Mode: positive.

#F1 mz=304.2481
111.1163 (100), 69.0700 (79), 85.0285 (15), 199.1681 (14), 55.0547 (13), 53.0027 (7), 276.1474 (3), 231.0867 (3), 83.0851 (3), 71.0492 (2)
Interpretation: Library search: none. Formula: undetermined. Low-mass fragments fit 85.0285 C4H5O2+, 69.0700 C5H9+, 55.0547 C4H7+. It comes off at 4.7 min.

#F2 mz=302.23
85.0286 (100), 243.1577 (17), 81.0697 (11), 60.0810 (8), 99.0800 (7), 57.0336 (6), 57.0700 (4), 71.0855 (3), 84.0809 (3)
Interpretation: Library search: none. Formula: undetermined. Low-mass fragments fit 99.0800 C6H11O+, 85.0286 C4H5O2+, 81.0697 C6H9+, 60.0810 C3H10N+, 57.0336 C3H5O+. Commonly read as 85.0286 (the acylcarnitine marker), though other structures fit. It comes off at 4.7 min.

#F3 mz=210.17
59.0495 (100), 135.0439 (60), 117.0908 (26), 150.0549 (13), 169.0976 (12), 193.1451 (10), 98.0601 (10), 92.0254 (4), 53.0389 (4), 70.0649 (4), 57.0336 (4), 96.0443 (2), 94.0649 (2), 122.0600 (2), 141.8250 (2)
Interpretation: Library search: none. Formula: undetermined. It comes off at 4.7 min.

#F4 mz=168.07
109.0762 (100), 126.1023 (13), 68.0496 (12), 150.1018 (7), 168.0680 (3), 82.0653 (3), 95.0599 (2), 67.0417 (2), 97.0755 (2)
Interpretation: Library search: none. Formula: undetermined. Low-mass fragments fit 109.0762 C6H9N2+. It comes off at 4.8 min.

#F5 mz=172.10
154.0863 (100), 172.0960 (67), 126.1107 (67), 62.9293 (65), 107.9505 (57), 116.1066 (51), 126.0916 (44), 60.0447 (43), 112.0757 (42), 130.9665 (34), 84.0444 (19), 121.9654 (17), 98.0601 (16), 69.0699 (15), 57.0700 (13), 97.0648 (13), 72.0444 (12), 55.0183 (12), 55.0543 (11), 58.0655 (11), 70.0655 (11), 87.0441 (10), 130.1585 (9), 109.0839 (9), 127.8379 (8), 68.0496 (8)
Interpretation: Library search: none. Formula: undetermined. It comes off at 4.8 min.

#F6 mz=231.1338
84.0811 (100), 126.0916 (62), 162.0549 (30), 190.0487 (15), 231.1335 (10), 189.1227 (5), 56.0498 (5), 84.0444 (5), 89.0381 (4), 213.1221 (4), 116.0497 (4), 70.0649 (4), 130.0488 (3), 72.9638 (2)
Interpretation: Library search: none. Formula: undetermined. Low-mass fragments fit 126.0916 C7H12NO+, 84.0811 C5H10N+, 56.0498 C3H6N+. Commonly read as 84.0811 (lysine or pipecolate immonium), though other structures fit. It comes off at 4.8 min.

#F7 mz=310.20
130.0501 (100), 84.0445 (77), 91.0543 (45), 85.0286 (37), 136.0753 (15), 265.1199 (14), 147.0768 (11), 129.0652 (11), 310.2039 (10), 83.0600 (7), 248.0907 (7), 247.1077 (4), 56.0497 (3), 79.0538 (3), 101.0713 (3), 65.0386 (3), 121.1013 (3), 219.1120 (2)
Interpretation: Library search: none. Formula: undetermined. Low-mass fragments fit 130.0501 C5H8NO3+, 91.0543 C7H7+, 85.0286 C4H5O2+, 84.0445 C4H6NO+, 83.0600 C4H7N2+. Commonly read as 91.0543 (benzyl or tropylium), 84.0445 (glutamate or glutamine fragment), though other structures fit. It comes off at 4.8 min.

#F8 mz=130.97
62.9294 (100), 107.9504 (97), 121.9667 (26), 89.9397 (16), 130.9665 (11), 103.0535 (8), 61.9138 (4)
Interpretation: Reads as inorganic or metal-containing ion. (p = 0.80). It comes off at 4.8 min.

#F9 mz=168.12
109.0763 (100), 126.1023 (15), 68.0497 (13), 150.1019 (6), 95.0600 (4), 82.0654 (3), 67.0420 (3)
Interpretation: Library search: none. Formula: undetermined. It comes off at 4.8 min.

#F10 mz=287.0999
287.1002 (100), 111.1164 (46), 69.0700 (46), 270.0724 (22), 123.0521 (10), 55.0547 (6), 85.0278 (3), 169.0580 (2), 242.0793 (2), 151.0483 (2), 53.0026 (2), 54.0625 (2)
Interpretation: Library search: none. Formula: undetermined. Low-mass fragments fit 69.0700 C5H9+, 55.0547 C4H7+. It comes off at 4.8 min.

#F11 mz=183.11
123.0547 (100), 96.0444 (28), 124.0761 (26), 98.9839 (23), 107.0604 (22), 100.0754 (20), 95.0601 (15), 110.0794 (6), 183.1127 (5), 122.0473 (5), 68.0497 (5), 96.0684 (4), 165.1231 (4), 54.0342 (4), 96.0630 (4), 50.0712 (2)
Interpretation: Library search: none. Formula: undetermined. Low-mass fragments fit 107.0604 C6H7N2+, 100.0754 C5H10NO+. It comes off at 4.9 min.

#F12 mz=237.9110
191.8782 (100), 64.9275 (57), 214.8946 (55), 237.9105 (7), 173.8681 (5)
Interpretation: Reads as inorganic or metal-containing ion. (p = 0.80). It comes off at 4.9 min.

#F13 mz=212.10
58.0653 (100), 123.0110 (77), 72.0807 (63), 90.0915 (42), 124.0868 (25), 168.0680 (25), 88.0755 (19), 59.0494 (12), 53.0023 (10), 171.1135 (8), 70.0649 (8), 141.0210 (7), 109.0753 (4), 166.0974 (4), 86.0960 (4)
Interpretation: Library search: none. Formula: undetermined. Low-mass fragments fit 90.0915 C4H12NO+, 88.0755 C4H10NO+, 72.0807 C4H10N+, 70.0649 C4H8N+, 59.0494 C3H7O+, 58.0653 C3H8N+. It comes off at 4.9 min.

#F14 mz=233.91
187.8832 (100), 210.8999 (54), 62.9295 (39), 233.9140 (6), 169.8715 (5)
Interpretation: Reads as inorganic or metal-containing ion. (p = 0.80). It comes off at 5.0 min.

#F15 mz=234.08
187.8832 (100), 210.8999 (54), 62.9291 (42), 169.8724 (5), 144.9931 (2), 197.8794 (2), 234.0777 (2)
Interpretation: Reads as inorganic or metal-containing ion. (p = 0.80). It comes off at 5.0 min.

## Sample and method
Source: Homo sapiens
MS platform: Q Exactive
Sample: clinical group: resistant hypertension patients; material: urine; method: pHILIC, Q Exactive, positive mode MS/MS; smoking: NonSmoker; extract: chloroform/methanol/water (1:3:1)
Study: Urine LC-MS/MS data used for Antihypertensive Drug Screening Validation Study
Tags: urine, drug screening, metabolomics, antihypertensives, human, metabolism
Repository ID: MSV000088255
